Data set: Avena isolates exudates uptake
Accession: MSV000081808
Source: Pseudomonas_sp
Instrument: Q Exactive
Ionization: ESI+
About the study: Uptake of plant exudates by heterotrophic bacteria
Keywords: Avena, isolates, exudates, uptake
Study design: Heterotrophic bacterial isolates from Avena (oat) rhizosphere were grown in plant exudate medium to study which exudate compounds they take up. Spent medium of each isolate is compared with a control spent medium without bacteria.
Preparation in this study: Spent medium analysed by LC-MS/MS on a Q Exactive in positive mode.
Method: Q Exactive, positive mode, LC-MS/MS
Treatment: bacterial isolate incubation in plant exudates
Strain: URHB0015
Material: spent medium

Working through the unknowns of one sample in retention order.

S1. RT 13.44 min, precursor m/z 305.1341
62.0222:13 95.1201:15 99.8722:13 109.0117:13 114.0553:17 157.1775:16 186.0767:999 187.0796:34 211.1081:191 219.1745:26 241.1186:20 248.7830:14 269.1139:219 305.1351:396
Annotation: Not annotated.

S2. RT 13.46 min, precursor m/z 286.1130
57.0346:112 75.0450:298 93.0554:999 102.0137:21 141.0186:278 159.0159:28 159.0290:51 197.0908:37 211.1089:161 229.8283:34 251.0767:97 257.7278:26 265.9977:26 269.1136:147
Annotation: By mass alone: 93.0554 C3H9O3+, 75.0450 C3H7O2+, 57.0346 C3H5O+.

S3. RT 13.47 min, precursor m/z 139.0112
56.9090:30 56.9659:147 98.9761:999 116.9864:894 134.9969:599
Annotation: Likely inorganic or metal-containing ion. (p = 0.80)

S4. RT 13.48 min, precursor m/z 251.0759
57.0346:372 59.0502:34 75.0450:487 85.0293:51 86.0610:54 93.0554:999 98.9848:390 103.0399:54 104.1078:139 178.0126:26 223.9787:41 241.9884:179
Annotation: By mass alone: 103.0399 C4H7O3+, 93.0554 C3H9O3+, 86.0610 C4H8NO+, 85.0293 C4H5O2+, 75.0450 C3H7O2+, 57.0346 C3H5O+.

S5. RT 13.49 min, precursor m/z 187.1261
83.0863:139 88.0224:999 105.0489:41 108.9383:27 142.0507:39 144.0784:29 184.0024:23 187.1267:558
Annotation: By mass alone: 83.0863 C6H11+.

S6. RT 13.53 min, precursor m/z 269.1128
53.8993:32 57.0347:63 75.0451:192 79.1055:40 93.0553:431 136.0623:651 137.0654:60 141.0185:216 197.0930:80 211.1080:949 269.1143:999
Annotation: By mass alone: 93.0553 C3H9O3+, 75.0451 C3H7O2+.

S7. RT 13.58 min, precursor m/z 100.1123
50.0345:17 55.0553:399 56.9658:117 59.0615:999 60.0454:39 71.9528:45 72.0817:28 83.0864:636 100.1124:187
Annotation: By mass alone: 83.0864 C6H11+, 55.0553 C4H7+.

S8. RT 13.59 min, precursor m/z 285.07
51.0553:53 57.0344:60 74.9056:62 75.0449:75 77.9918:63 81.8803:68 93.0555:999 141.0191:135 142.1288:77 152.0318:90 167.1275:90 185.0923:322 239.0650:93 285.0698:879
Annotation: By mass alone: 93.0555 C3H9O3+, 75.0449 C3H7O2+, 57.0344 C3H5O+.
